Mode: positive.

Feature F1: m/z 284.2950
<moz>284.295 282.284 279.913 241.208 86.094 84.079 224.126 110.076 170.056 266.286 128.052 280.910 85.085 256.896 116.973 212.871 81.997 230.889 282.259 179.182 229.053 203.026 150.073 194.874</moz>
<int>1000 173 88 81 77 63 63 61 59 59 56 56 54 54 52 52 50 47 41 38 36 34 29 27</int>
Composition C18H38NO+; not identified further. Observed at 459 s.

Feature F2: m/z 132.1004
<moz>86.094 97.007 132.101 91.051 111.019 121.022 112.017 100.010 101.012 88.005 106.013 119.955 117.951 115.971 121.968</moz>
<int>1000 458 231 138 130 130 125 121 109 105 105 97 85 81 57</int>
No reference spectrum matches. No confident formula. Precursor loses CH2O2 to 86.094. Small ions: 86.094 C5H12N+. Commonly read as 86.094 (leucine or isoleucine immonium), though other structures fit. Observed at 486 s.

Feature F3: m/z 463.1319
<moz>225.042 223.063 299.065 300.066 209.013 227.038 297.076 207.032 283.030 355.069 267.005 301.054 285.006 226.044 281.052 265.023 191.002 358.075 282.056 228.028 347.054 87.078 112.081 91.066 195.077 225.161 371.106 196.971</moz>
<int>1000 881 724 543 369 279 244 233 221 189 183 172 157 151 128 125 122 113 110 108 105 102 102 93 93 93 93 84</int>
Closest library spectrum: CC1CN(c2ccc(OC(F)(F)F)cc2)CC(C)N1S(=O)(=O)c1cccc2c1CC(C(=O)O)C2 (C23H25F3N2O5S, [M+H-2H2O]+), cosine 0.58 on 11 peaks; too weak to name it. No confident formula. Observed at 356 s.

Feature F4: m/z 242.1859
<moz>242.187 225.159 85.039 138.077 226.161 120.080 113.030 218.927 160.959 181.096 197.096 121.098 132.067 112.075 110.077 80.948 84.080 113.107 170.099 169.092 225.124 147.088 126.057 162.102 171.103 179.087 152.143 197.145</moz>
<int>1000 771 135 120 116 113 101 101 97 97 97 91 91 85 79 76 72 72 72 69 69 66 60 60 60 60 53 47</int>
C12H24N3O2+; most likely C12H23N3O2 as [M+H]+. No structure assigned. A better scan would help confirm this. Confidence 0.74. Observed at 552 s.
Peak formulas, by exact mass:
84.080 C5H10N+
85.039 C3H5N2O+
112.075 C6H10NO+
113.107 C6H13N2+
120.080 C8H10N+
152.143 C10H18N+ (loss of C2H6N2O2)
162.102 C9H12N3+ (loss of C3H12O2)
225.159 C12H21N2O2+ (loss of NH3)
242.187 precursor

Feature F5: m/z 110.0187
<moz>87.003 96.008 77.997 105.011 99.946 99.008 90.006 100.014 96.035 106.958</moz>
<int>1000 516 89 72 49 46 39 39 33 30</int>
Likely magnesium adduct ion: MgC2H7O2Na+. Confidence 0.81. Observed at 745 s.

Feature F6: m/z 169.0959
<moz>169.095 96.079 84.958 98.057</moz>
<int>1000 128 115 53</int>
Ion formula probably C8H13N2O2+. A better scan would help confirm this. Observed at 439 s.

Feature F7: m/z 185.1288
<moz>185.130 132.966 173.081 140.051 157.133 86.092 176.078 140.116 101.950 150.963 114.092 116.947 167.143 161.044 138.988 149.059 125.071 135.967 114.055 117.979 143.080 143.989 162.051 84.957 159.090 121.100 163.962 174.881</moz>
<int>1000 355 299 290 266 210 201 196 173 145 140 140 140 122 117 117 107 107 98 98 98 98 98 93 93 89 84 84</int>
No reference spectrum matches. No confident formula. Precursor loses CO to 157.133, C3H6 to 143.080. Small ions: 121.100 C9H13+, 114.055 C5H8NO2+. Observed at 364 s.

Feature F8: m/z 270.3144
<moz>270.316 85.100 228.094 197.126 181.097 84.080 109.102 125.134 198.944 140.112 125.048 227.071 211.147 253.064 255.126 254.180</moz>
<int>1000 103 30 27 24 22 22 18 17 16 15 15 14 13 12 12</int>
Ion formula probably C18H40N+. Observed at 304 s.

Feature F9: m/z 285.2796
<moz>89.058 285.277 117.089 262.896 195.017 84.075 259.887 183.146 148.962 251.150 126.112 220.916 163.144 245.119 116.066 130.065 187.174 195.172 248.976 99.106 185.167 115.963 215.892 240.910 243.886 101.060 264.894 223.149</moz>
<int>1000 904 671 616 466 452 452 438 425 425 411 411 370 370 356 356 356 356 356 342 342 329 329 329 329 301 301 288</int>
Ion formula probably C18H37O2+. Much of the strong signal is not assigned to this ion. Observed at 445 s.

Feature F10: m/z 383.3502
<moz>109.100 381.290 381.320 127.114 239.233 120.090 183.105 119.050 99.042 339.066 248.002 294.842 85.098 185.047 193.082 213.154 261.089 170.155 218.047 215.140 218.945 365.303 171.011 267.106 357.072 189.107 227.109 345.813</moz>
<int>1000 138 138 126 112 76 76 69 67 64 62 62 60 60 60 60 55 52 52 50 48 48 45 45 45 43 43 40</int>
Ion formula probably C24H47O3+. A better scan would help confirm this. Confidence 0.88. Observed at 420 s.
Peak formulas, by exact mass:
99.042 C5H7O2+
109.100 C8H13+
239.233 C16H31O+

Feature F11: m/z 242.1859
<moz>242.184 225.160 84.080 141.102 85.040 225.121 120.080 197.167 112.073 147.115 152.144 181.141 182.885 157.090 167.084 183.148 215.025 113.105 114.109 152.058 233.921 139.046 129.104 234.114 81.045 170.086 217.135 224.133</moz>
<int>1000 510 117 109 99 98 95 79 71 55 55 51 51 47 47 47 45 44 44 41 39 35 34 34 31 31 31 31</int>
Ion formula probably C12H24N3O2+. Confidence 0.60. Observed at 311 s.
Peak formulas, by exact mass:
81.045 C4H5N2+
84.080 C5H10N+
85.040 C3H5N2O+
112.073 C6H10NO+
113.105 C6H13N2+
120.080 C8H10N+
141.102 C7H13N2O+
147.115 C11H15+ (loss of CH9N3O2)
183.148 C10H19N2O+ (loss of C2H5NO)
225.160 C12H21N2O2+ (loss of NH3)
242.184 precursor

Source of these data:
Organism listed for the study: Escherichia coli
MS platform: maXis 4G
Extract: solid-phase extraction, methanol eluate
Medium: tryptic soy broth
Material: culture supernatant
Data set: AMG Bloom Attack
